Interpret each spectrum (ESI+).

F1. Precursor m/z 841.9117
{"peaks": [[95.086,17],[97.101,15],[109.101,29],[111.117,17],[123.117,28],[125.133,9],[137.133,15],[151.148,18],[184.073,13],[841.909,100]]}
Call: Low-mass fragments fit 151.148 C11H19+, 137.133 C10H17+, 125.133 C9H17+, 123.117 C9H15+, 111.117 C8H15+, 109.101 C8H13+, 97.101 C7H13+, 95.086 C7H11+. Retention 73.9 min.

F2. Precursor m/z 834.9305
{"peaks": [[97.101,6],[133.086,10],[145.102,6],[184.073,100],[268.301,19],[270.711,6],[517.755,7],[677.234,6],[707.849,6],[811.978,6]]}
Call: Low-mass fragments fit 145.102 C11H13+, 97.101 C7H13+. Retention 74.1 min.

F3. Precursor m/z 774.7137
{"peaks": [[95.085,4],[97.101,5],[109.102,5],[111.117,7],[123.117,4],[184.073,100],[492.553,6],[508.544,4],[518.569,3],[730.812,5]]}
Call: Low-mass fragments fit 111.117 C8H15+, 109.102 C8H13+, 97.101 C7H13+. Retention 73.7 min.

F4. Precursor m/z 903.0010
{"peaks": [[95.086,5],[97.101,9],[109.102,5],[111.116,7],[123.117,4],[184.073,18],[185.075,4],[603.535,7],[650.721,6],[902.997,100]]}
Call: Low-mass fragments fit 123.117 C9H15+, 111.116 C8H15+, 109.102 C8H13+, 97.101 C7H13+, 95.086 C7H11+. Retention 74.1 min.

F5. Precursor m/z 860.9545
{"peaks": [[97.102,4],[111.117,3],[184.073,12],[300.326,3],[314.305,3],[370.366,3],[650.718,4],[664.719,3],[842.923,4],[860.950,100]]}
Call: Low-mass fragments fit 111.117 C8H15+, 97.102 C7H13+. Retention 73.5 min.

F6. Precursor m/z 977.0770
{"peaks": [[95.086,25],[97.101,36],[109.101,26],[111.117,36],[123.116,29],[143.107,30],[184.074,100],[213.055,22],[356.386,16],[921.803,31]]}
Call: Low-mass fragments fit 111.117 C8H15+, 97.101 C7H13+, 95.086 C7H11+. Retention 73.9 min.

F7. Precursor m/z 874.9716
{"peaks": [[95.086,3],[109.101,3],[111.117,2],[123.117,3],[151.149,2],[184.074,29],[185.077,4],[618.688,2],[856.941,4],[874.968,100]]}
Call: Low-mass fragments fit 151.149 C11H19+, 123.117 C9H15+, 111.117 C8H15+, 109.101 C8H13+, 95.086 C7H11+. Retention 73.8 min.

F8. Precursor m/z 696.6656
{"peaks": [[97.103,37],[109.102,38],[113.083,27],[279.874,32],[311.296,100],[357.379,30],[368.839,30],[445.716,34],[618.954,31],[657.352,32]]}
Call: Best ion formula, uncertain: C47H86NO2+. Retention 73.6 min.

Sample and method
Species: Homo sapiens
Mass spectrometer: LTQ Orbitrap Velos
Study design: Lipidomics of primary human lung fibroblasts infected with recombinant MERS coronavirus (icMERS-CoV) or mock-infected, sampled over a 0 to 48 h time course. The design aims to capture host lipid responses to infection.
Sample metadata: method: lipidomics LC-MS/MS, HSST3 column, positive mode; time: 24 h; treatment: mock infection (control); material: primary lung fibroblasts
Dataset: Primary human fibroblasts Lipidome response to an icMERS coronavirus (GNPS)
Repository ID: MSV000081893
